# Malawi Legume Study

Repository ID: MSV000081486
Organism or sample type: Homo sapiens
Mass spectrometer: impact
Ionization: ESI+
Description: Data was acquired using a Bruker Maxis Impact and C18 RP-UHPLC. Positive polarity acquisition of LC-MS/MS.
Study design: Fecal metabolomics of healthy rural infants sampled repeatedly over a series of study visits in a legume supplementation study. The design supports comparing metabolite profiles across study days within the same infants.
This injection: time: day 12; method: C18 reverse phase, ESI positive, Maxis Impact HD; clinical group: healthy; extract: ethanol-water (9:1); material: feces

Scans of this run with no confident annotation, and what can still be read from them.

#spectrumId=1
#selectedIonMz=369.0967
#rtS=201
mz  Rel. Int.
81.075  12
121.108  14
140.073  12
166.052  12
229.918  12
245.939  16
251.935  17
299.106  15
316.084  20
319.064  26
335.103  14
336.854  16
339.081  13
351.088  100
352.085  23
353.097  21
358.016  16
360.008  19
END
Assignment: Best ion formula, uncertain: C20H17O7+. A better scan would help confirm this. Much of the strong signal is not assigned to this ion.

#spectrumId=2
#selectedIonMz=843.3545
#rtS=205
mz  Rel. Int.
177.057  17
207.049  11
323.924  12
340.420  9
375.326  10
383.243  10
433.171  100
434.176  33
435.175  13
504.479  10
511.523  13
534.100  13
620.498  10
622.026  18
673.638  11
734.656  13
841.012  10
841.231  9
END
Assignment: Best ion formula, uncertain: C46H52N4NaO10+. Another ion of the same compound would help confirm this. Estimated probability 0.73.

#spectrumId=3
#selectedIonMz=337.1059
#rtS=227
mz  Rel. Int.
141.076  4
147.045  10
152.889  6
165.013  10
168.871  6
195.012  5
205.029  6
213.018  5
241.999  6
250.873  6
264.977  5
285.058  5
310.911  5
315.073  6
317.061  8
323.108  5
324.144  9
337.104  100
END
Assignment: The ion is C18H18NaO5+. Another ion of the same compound would help confirm this.

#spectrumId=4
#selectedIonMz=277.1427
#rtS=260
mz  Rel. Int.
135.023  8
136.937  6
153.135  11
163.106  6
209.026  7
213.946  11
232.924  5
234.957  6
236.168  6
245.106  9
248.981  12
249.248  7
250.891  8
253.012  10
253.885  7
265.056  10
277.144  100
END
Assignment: Best ion formula, uncertain: C14H22NaO4+. Another ion of the same compound would help confirm this.

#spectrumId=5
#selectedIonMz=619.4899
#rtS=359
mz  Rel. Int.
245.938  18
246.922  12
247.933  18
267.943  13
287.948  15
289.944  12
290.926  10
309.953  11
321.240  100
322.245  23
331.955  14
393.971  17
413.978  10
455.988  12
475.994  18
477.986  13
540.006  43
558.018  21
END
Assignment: Best ion formula, uncertain: C36H68NaO6+. A better scan would help confirm this. Much of the strong signal is not assigned to this ion.

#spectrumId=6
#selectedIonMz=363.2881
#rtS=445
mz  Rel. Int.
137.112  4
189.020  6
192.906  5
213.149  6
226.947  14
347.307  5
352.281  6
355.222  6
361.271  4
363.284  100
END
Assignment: The ion is C21H40NaO3+. Another ion of the same compound would help confirm this.

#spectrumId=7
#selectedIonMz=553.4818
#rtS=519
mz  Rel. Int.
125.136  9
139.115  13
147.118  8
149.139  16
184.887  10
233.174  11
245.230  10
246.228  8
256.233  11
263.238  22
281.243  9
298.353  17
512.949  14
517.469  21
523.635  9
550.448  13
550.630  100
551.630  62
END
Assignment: No annotation.

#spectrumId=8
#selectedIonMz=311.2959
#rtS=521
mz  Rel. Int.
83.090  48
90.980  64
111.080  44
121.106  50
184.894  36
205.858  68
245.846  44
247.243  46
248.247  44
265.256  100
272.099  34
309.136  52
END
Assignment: Best ion formula, uncertain: C20H39O2+. Much of the strong signal is not assigned to this ion.
